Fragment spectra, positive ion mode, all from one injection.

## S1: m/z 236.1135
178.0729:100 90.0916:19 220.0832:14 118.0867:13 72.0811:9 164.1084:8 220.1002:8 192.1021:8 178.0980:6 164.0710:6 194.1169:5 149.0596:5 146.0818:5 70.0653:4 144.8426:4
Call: Small ions: 118.0867 C5H12NO2+, 90.0916 C4H12NO+, 72.0811 C4H10N+. Formula: undetermined. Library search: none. Observed at 7.4 min.

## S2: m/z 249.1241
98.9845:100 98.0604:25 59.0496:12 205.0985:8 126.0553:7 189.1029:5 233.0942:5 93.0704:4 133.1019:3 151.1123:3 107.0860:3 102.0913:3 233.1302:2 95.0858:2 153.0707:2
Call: Small ions: 126.0553 C6H8NO2+, 98.0604 C5H8NO+, 59.0496 C3H7O+. Formula: undetermined. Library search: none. Observed at 7.5 min.

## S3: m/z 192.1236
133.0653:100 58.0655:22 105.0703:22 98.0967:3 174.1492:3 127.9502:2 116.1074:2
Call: Ion formula probably C8H18NO4+. This spectrum alone may not be enough to confirm it. Observed at 7.5 min.

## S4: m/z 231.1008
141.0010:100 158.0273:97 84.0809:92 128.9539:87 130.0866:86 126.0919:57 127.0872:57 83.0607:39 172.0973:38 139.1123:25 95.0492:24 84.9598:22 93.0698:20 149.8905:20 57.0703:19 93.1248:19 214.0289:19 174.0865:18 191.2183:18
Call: Small ions: 139.1123 C9H15O+, 127.0872 C6H11N2O+, 126.0919 C7H12NO+, 95.0492 C6H7O+, 93.0698 C7H9+, 84.0809 C5H10N+, 83.0607 C4H7N2+, 57.0703 C4H9+. Formula: undetermined. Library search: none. Observed at 7.5 min.

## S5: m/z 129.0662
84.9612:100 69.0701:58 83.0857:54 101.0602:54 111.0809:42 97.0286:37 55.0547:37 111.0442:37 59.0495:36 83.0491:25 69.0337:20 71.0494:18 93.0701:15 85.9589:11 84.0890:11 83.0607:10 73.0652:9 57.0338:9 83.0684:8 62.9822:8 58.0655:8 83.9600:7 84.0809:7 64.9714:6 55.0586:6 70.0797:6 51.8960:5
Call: The ion is C5H9N2O2+. Observed at 7.6 min.

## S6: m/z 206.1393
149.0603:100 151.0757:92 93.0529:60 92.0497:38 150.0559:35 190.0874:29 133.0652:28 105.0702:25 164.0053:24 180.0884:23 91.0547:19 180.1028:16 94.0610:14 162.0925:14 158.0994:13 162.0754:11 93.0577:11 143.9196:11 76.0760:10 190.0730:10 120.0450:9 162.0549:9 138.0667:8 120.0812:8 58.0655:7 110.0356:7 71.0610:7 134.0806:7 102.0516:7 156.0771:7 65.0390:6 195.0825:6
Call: Ion formula probably C9H20NO4+. This spectrum alone may not be enough to confirm it. Much of the strong signal is not assigned to this ion. Observed at 7.6 min.

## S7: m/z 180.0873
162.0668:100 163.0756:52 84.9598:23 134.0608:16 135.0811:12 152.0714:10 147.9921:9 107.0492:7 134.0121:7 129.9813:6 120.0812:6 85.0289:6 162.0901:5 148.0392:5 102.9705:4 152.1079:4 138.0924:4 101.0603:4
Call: Formula: undetermined. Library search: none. Observed at 7.6 min.

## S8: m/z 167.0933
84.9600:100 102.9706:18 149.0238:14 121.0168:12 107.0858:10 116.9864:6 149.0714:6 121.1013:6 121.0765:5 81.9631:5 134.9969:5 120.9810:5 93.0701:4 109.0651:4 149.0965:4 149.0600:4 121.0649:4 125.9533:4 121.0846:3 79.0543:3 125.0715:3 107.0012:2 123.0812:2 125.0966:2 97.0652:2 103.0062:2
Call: Ion formula probably C7H11N4O+. This spectrum alone may not be enough to confirm it. Much of the strong signal is not assigned to this ion. Observed at 7.6 min.

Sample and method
Instrument: Q Exactive
Preparation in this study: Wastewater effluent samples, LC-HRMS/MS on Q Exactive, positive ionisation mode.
Method: positive mode LC-MS/MS Q Exactive
Material: wastewater effluent
Title: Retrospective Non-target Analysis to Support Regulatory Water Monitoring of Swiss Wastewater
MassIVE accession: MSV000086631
